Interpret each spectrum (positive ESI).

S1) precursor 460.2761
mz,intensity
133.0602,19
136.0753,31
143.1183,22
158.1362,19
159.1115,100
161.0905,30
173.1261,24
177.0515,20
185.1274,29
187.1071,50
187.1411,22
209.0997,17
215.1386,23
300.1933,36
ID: C20H38N5O7+; most likely C20H37N5O7 as [M+H]+. No structure assigned. This scan alone may not settle the call. Confidence 0.80. RT 2.6 min.
Peak assignments: 133.0602: C4H9N2O3+; 136.0753: C8H10NO+; 143.1183: C7H15N2O+; 159.1115: C7H15N2O2+; 185.1274: C9H17N2O2+; 187.1071: C8H15N2O3+; 215.1386: C10H19N2O3+

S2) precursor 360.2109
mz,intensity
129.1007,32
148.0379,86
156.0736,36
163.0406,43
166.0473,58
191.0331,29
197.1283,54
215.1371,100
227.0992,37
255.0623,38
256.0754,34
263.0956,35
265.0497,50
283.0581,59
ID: The ion is C16H30N3O6+. This scan alone may not settle the call. RT 2.6 min.

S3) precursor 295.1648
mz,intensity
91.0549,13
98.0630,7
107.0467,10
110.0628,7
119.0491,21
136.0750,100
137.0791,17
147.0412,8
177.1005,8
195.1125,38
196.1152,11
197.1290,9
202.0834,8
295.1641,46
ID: [M+H]+ of C15H22N2O4; a weak lead is H-Tyr-Ile-OH, CCC(C)C(NC(=O)C(N)Cc1ccc(O)cc1)C(=O)O or something close to it. Confidence 0.58. RT 2.4 min.
Peak assignments: 91.0549: C7H7+; 119.0491: C8H7O+; 136.0750: C8H10NO+; 195.1125: C10H15N2O2+; 295.1641: C15H23N2O4+ precursor

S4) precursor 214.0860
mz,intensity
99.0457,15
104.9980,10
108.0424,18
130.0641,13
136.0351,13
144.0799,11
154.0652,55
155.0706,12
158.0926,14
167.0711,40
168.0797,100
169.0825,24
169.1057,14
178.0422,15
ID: C13H12NO2+; most likely C13H11NO2 as [M+H]+. No structure assigned. Confidence 0.83. RT 2.3 min.
Ranked candidates for C13H11NO2 [M+H]+: 12% 2,3-dihydro-1H-cyclopenta[b]quinoline-9-carboxylic acid, O=C(O)c1c2c(nc3ccccc13)CCC2; 88% none of these
Peak assignments: 130.0641: C9H8N+ (C4H4O2 lost); 144.0799: C10H10N+ (C3H2O2 lost); 154.0652: C11H8N+ (C2H4O2 lost); 168.0797: C12H10N+ (CH2O2 lost)

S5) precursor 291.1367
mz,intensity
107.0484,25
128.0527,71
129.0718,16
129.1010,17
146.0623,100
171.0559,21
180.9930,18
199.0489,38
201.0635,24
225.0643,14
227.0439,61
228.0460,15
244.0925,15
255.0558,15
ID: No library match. No formula scored well. RT 2.4 min.

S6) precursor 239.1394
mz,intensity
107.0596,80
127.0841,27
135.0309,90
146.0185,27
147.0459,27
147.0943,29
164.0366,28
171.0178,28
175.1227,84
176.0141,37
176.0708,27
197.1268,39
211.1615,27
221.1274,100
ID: Tentative composition C12H19N2O3+. This scan alone may not settle the call. Some main peaks are unassigned, so the spectrum may be mixed. RT 2.7 min.

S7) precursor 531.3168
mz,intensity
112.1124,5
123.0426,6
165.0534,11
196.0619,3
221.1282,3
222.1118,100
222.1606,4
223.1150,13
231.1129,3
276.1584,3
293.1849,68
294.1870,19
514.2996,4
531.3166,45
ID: Likely Kukoamine A, O=C(CCc1ccc(O)c(O)c1)NCCCNCCCCNCCCNC(=O)CCc1ccc(O)c(O)c1 or a close isomer (C28H42N4O6, [M+H]+). This scan alone may not settle the call. Confidence 0.87. RT 2.2 min.
Ranked candidates for C28H42N4O6 [M+H]+: 41% Kukoamine A, O=C(CCc1ccc(O)c(O)c1)NCCCNCCCCNCCCNC(=O)CCc1ccc(O)c(O)c1; 37% Kukoamine B, NCCCN(CCCCNCCCNC(=O)CCc1ccc(O)c(O)c1)C(=O)CCc1ccc(O)c(O)c1; 5% Kukoamine C, NCCCN(CCCCN(CCCN)C(=O)CCc1ccc(O)c(O)c1)C(=O)CCc1ccc(O)c(O)c1; 3% Kukoamine D, NCCCNCCCCN(CCCNC(=O)CCc1ccc(O)c(O)c1)C(=O)CCc1ccc(O)c(O)c1; 14% none of these
Peak assignments: 112.1124: C7H14N+; 165.0534: C9H9O3+; 222.1118: C12H16NO3+; 293.1849: C16H25N2O3+; 531.3166: C28H43N4O6+ precursor

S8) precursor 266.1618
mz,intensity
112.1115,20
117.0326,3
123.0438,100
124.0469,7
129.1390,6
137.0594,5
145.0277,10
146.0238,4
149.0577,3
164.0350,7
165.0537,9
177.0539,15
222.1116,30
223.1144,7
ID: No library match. No formula scored well. By mass alone: 129.1390 C7H17N2+, 112.1115 C7H14N+. RT 2.2 min.

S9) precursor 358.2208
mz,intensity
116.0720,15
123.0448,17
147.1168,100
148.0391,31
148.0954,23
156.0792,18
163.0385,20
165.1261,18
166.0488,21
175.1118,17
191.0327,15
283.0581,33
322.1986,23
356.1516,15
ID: Tentative composition C18H32NO6+. Confidence 0.57. RT 2.7 min.
Peak assignments: 147.1168: C11H15+; 148.0391: C8H6NO2+; 148.0954: C6H14NO3+; 163.0385: C9H7O3+; 165.1261: C11H17O+; 166.0488: C8H8NO3+; 175.1118: C12H15O+; 191.0327: C10H7O4+; 322.1986: C18H28NO4+ (2 H2O lost)

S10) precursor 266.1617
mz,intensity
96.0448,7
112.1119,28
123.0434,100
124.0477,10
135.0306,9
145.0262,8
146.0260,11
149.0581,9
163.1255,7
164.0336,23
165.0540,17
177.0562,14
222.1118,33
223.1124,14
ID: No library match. No formula scored well. By mass alone: 112.1119 C7H14N+. RT 2.1 min.

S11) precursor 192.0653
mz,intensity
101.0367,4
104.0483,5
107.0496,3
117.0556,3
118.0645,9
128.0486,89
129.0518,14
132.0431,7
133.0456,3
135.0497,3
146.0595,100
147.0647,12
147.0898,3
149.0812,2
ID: Likely (2-oxo-2,3-dihydro-1H-indol-3-yl)acetic acid, O=C(O)CC1C(O)=Nc2ccccc21 (C10H9NO3, [M+H]+). Likely class: Indoles and derivatives. Confidence 0.86. RT 2.8 min.
Ranked candidates for C10H9NO3 [M+H]+: 86% (2-oxo-2,3-dihydro-1H-indol-3-yl)acetic acid, O=C(O)CC1C(O)=Nc2ccccc21; 14% none of these
Peak assignments: 104.0483: C7H6N+ (C3H4O3 lost); 118.0645: C8H8N+ (C2H2O3 lost); 128.0486: C9H6N+ (CH2O2 + H2O lost); 132.0431: C8H6NO+ (*C1C(O)=Nc2ccccc21); 146.0595: C9H8NO+ (CH2O2 lost)

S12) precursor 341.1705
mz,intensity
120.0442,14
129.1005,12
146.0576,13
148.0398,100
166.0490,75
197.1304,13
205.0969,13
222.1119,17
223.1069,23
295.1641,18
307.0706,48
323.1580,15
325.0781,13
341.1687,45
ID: Tentative composition C16H25N2O6+. RT 2.7 min.

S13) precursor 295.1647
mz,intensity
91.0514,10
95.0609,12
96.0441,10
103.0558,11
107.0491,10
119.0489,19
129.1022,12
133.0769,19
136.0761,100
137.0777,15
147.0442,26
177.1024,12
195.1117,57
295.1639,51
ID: [M+H]+ of C15H22N2O4; a weak lead is H-Tyr-Ile-OH, CCC(C)C(NC(=O)C(N)Cc1ccc(O)cc1)C(=O)O or something close to it. Confidence 0.58. RT 2.3 min.
Peak assignments: 95.0609: C5H7N2+; 96.0441: C5H6NO+; 107.0491: C7H7O+; 119.0489: C8H7O+; 129.1022: C6H13N2O+; 136.0761: C8H10NO+; 147.0442: C9H7O2+; 177.1024: C10H13N2O+; 195.1117: C10H15N2O2+; 295.1639: C15H23N2O4+ precursor

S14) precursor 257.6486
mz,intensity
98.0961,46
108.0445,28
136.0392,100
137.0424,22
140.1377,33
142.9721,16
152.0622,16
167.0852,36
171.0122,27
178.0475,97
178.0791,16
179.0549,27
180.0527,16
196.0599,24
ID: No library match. No formula scored well. RT 2.2 min.

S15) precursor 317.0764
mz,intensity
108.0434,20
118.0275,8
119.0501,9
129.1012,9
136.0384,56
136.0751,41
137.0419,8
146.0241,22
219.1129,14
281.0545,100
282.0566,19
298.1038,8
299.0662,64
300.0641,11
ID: C15H13N2O6+; most likely C15H12N2O6 as [M+H]+. No structure assigned. Likely class: Benzene and substituted derivatives. Confidence 0.90. RT 2.8 min.
Peak assignments: 108.0434: C6H6NO+; 118.0275: C7H4NO+; 136.0384: C7H6NO2+; 281.0545: C15H9N2O4+ (2 H2O lost); 299.0662: C15H11N2O5+ (H2O lost)

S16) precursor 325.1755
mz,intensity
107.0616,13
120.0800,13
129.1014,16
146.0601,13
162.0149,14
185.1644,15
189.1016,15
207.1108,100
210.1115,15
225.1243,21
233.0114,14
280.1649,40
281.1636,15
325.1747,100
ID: Tentative composition C16H25N2O5+. This scan alone may not settle the call. RT 2.3 min.

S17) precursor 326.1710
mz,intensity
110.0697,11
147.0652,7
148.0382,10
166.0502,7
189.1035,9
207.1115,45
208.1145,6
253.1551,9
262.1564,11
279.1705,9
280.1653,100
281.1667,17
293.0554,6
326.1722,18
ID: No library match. Tentative formulas, best first: C15H24N3O5+ 0.70. If right, neutral C15H23N3O5, [M+H]+. Under C15H24N3O5+: assigned ions: 280.1653 C14H22N3O3+, 253.1551 C13H21N2O3+, 207.1115 C11H15N2O2+, 166.0502 C8H8NO3+, 148.0382 C8H6NO2+, 147.0652 C6H11O4+. Precursor loses CH2O2 to 280.1653. RT 2.2 min.

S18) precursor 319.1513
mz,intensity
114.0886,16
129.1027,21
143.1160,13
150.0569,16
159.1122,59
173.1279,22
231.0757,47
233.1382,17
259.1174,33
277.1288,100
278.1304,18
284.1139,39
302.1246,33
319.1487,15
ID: Tentative composition C14H19N6O3+. Confidence 0.74. RT 2.4 min.
Peak assignments: 129.1027: C6H13N2O+; 159.1122: C7H15N2O2+; 231.0757: C12H11N2O3+ (C2H8N4 lost); 233.1382: C12H17N4O+ (C2H2N2O2 lost); 259.1174: C13H15N4O2+ (CH4N2O lost); 277.1288: C13H17N4O3+ (CH2N2 lost); 284.1139: C14H14N5O2+ (H2O + NH3 lost); 302.1246: C14H16N5O3+ (NH3 lost); 319.1487: C14H19N6O3+ precursor

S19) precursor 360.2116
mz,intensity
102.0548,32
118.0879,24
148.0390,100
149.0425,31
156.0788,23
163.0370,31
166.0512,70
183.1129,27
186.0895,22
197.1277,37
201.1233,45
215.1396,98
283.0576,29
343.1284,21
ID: Tentative composition C16H30N3O6+. RT 2.5 min.

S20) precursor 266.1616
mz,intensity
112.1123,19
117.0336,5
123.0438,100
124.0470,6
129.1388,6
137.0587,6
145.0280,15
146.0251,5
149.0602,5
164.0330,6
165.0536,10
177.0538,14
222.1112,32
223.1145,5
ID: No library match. No formula scored well. By mass alone: 129.1388 C7H17N2+, 112.1123 C7H14N+. RT 2.2 min.

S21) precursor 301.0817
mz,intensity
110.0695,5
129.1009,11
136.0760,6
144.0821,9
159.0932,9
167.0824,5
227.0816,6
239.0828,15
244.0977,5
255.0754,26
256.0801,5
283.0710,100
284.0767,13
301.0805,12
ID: C15H13N2O5+; most likely C15H12N2O5 as [M+H]+. No structure assigned. Confidence 0.84. RT 2.8 min.
Ranked candidates for C15H12N2O5 [M+H]+: 38% CN(C)c1ccc2nc3c(C(=O)O)cc(=O)c(O)c-3oc2c1; 62% none of these
Peak assignments: 227.0816: C13H11N2O2+ (C2H2O3 lost); 255.0754: C14H11N2O3+ (CH2O2 lost); 283.0710: C15H11N2O4+ (H2O lost); 301.0805: C15H13N2O5+ precursor

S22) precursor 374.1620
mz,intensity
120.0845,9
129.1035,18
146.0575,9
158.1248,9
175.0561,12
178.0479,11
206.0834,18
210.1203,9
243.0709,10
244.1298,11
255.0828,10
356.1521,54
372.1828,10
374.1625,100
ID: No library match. No formula scored well. Precursor loses H2O to 356.1521. RT 2.4 min.

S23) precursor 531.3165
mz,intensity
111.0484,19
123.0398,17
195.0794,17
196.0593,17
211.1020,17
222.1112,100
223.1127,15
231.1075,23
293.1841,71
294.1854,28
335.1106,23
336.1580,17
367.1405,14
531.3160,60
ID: [M+H]+ of C28H42N4O6; best candidate, uncertain: Kukoamine A, O=C(CCc1ccc(O)c(O)c1)NCCCNCCCCNCCCNC(=O)CCc1ccc(O)c(O)c1. Confidence 0.56. RT 2.1 min.
Ranked candidates for C28H42N4O6 [M+H]+: 56% Kukoamine A, O=C(CCc1ccc(O)c(O)c1)NCCCNCCCCNCCCNC(=O)CCc1ccc(O)c(O)c1; 8% Kukoamine B, NCCCN(CCCCNCCCNC(=O)CCc1ccc(O)c(O)c1)C(=O)CCc1ccc(O)c(O)c1; 8% Kukoamine C, NCCCN(CCCCN(CCCN)C(=O)CCc1ccc(O)c(O)c1)C(=O)CCc1ccc(O)c(O)c1; 7% 1,14-Sperminedihomovanillamide, COc1cc(CC(=O)NCCCNCCCCNCCCNC(=O)Cc2ccc(O)c(OC)c2)ccc1O; 21% none of these
Peak assignments: 123.0398: C2H7N2O4+; 195.0794: C14H11O+; 196.0593: C9H10NO4+; 211.1020: C5H15N4O5+; 222.1112: C12H16NO3+; 231.1075: C8H15N4O4+; 293.1841: C16H25N2O3+; 335.1106: C15H17N3O6+•; 531.3160: C28H43N4O6+ precursor

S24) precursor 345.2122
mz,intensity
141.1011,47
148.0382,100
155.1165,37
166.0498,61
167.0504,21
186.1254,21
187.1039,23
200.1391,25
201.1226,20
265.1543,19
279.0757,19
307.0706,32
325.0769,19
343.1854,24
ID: C15H29N4O5+; most likely C15H28N4O5 as [M+H]+. No structure assigned. This scan alone may not settle the call. Confidence 0.92. RT 2.5 min.
Peak assignments: 141.1011: C7H13N2O+; 148.0382: C8H6NO2+; 155.1165: C8H15N2O+; 166.0498: C8H8NO3+; 200.1391: C9H18N3O2+; 201.1226: C9H17N2O3+; 265.1543: C14H21N2O3+ (CH8N2O2 lost)

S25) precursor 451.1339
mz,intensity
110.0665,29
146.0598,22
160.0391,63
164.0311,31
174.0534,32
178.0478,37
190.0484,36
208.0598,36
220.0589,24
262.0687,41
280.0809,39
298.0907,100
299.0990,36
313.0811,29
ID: Tentative composition C20H23N2O10+. Another ion of the same compound would help confirm this. Confidence 0.79. RT 2.7 min.
Peak assignments: 146.0598: C9H8NO+; 160.0391: C9H6NO2+; 174.0534: C10H8NO2+; 190.0484: C10H8NO3+; 208.0598: C10H10NO4+; 220.0589: C11H10NO4+; 262.0687: C13H12NO5+; 280.0809: C13H14NO6+; 298.0907: C13H16NO7+; 299.0990: C13H17NO7+•; 313.0811: C16H13N2O5+

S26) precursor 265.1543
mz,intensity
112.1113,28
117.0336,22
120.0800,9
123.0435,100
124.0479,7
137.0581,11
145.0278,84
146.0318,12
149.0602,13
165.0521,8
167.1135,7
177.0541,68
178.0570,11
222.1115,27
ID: [M+H]+ of C14H20N2O3; a weak lead is Feruloylputrescine, COc1cc(C=CC(=O)NCCCCN)ccc1O or something close to it. This scan alone may not settle the call. Confidence 0.55. RT 2.4 min.
Ranked candidates for C14H20N2O3 [M+H]+: 42% Feruloylputrescine, COc1cc(C=CC(=O)NCCCCN)ccc1O; 12% COc1ccc(C=CC(=O)NCCCCN)cc1O; 46% none of these
Peak assignments: 112.1113: C7H14N+; 117.0336: C8H5O+; 120.0800: C8H10N+; 123.0435: C7H7O2+; 145.0278: C9H5O2+; 177.0541: C10H9O3+ (C4H12N2 lost); 222.1115: C12H16NO3+ (C2H5N lost)

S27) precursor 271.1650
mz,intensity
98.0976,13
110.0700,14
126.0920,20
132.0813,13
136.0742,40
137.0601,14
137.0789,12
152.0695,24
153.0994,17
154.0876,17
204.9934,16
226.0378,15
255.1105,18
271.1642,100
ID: Tentative composition C13H23N2O4+. This scan alone may not settle the call. RT 2.3 min.

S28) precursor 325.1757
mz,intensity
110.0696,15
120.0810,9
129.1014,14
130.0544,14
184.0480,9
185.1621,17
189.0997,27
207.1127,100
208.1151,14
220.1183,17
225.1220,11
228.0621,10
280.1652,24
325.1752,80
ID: C16H25N2O5+; most likely C16H24N2O5 as [M+H]+. No structure assigned. This scan alone may not settle the call. Confidence 0.72. RT 2.4 min.
Peak assignments: 120.0810: C8H10N+; 129.1014: C6H13N2O+; 207.1127: C11H15N2O2+; 220.1183: C9H18NO5+; 225.1220: C11H17N2O3+; 325.1752: C16H25N2O5+ precursor

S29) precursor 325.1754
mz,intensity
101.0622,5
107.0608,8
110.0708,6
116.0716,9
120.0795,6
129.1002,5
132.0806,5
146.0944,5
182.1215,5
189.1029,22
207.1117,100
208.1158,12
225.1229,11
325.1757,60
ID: C16H25N2O5+; most likely C16H24N2O5 as [M+H]+. No structure assigned. This scan alone may not settle the call. Confidence 0.72. RT 2.5 min.
Peak assignments: 107.0608: C6H7N2+; 120.0795: C8H10N+; 132.0806: C9H10N+; 207.1117: C11H15N2O2+; 225.1229: C11H17N2O3+; 325.1757: C16H25N2O5+ precursor

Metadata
Organisms in the study include: Homo sapiens, Rattus norvegicus
MS platform: maXis
Preparation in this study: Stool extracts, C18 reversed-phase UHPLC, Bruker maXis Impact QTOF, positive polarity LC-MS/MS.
Material: stool
Method: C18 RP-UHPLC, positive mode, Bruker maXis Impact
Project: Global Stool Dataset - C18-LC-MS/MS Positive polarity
Keywords: Stool
